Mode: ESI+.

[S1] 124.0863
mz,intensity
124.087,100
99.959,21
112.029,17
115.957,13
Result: Best ion formula, uncertain: C6H10N3+. Observed at 216 s.

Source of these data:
MS platform: maXis
Run type: blank
Data set: AMG 500 09202016
Tags: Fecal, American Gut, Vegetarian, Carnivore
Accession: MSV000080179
